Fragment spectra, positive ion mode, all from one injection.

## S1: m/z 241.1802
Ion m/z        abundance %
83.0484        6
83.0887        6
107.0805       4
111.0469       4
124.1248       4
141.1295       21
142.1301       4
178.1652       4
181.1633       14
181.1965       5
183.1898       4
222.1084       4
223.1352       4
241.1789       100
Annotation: The ion is C14H25O3+. A better scan would help confirm this. RT = 5.0 min

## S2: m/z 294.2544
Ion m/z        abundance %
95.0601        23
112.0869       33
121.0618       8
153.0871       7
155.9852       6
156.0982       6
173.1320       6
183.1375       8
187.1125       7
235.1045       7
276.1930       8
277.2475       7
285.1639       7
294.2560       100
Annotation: By mass alone: 112.0869 C5H10N3+, 95.0601 C5H7N2+. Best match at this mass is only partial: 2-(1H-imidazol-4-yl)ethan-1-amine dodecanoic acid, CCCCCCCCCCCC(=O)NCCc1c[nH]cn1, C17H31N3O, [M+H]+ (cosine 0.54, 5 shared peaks). RT = 4.9 min

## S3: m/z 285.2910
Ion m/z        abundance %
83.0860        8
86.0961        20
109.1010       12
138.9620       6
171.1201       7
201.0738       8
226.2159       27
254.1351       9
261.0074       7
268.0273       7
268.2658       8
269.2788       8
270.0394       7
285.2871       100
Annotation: By mass alone: 86.0961 C5H12N+, 83.0860 C6H11+. Tentative formulas, best first: C17H37N2O+ 0.36. RT = 5.0 min

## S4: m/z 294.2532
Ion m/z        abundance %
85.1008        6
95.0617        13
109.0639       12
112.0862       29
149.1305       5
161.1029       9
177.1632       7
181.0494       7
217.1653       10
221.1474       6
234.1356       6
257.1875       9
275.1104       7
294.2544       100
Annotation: Best ion formula, uncertain: C17H32N3O+. A better scan would help confirm this. RT = 5.0 min

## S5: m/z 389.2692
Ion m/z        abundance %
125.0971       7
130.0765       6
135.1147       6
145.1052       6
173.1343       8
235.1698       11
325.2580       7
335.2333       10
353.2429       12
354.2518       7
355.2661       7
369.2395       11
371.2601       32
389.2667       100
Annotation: The ion is C24H37O4+. RT = 5.0 min

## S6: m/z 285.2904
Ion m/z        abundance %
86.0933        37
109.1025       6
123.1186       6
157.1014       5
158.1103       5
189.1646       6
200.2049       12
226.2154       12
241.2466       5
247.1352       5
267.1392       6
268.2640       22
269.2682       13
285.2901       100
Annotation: Ion C17H37N2O+, likely [M+H]+ of C17H36N2O; structure open. RT = 5.0 min

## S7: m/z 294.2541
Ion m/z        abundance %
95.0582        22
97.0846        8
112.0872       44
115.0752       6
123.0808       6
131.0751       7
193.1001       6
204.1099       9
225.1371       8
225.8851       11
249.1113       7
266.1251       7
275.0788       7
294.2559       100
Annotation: By mass alone: 123.0808 C8H11O+, 112.0872 C5H10N3+. RT = 5.0 min

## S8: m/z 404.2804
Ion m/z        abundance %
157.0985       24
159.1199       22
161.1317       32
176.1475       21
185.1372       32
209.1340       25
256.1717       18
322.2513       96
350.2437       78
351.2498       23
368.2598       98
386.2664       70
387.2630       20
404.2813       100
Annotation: The ion is C24H38NO4+. RT = 5.0 min

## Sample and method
Organism: Homo sapiens
MS platform: maXis
Study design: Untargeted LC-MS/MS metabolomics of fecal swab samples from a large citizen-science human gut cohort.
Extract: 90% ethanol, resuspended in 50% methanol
Clinical group: unhealthy (not otherwise specified)
Material: feces
Data set: AmericanGut3K dataset
Keywords: Fecal
Accession: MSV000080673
